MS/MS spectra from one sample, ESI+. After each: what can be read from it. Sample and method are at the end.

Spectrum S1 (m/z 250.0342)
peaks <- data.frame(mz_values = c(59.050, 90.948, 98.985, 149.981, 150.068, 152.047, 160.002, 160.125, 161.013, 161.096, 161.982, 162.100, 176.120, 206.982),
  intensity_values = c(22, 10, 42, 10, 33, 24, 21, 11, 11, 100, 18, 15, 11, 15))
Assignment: Small ions: 59.050 C3H7O+. RT 92 s.

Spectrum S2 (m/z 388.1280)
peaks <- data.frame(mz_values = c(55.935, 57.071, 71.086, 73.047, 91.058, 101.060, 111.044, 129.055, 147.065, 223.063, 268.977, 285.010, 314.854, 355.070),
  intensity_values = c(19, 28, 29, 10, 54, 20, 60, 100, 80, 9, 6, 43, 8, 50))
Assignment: Small ions: 129.055 C6H9O3+, 111.044 C6H7O2+, 101.060 C5H9O2+, 71.086 C5H11+, 57.071 C4H9+. RT 92 s.

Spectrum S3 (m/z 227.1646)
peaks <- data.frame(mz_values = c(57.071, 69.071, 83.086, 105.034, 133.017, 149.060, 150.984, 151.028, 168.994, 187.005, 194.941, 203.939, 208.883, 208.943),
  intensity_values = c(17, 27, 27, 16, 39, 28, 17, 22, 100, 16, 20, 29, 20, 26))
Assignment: Peaks explained: 105.034 C7H5O+, 83.086 C6H11+, 69.071 C5H9+, 57.071 C4H9+. C13H23O3+; most likely C13H22O3 as [M+H]+. No structure assigned. Much of the strong signal is not assigned to this ion. RT 93 s.

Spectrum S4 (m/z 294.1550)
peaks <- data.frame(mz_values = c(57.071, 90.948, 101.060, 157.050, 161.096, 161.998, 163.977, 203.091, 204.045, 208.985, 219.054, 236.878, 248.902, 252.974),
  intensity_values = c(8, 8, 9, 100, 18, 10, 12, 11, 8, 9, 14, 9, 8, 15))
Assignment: Fragment formulas: 161.096 C11H13O+, 157.050 C7H9O4+, 101.060 C5H9O2+, 57.071 C4H9+. [M+NH4]+ of C12H20O7; a weak lead is Triethyl citrate, CCOC(=O)CC(O)(CC(=O)OCC)C(=O)OCC or something close to it. (p = 0.54). RT 93 s.

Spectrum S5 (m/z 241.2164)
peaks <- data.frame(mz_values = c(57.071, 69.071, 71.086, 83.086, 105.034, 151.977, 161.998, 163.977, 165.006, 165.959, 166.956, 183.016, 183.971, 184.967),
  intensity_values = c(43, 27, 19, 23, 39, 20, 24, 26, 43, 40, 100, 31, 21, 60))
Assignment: Fragments: 83.086 C6H11+, 71.086 C5H11+, 69.071 C5H9+, 57.071 C4H9+. C15H29O2+; most likely C15H28O2 as [M+H]+. No structure assigned. Much of the strong signal is not assigned to this ion. RT 93 s.

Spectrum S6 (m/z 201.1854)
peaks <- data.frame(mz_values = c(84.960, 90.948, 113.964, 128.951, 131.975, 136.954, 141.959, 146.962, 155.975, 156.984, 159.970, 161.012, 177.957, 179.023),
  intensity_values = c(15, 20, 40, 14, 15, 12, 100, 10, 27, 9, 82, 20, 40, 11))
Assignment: C12H25O2+; most likely C12H24O2 as [M+H]+. No structure assigned. Much of the strong signal is not assigned to this ion. RT 93 s.

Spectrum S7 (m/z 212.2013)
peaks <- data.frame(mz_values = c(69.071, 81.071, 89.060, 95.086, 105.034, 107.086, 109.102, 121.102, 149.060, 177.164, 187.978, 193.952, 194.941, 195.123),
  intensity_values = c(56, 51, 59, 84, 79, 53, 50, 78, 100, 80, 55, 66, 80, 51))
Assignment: Peaks explained: 177.164 C13H21+, 109.102 C8H13+, 107.086 C8H11+, 95.086 C7H11+, 81.071 C6H9+, 69.071 C5H9+. C13H26NO+; most likely C13H22O as [M+NH4]+. No structure assigned. Much of the strong signal is not assigned to this ion. RT 93 s.

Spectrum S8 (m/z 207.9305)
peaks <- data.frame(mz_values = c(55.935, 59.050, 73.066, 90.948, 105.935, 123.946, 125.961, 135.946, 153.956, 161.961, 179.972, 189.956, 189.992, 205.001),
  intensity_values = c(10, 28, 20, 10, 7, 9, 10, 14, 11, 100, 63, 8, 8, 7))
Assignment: Likely inorganic or metal-containing ion. (p = 0.80). RT 94 s.

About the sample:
Source given for the study: environmental samples
Method: amino acid targeted analysis
Material: fracking fluid
Dataset: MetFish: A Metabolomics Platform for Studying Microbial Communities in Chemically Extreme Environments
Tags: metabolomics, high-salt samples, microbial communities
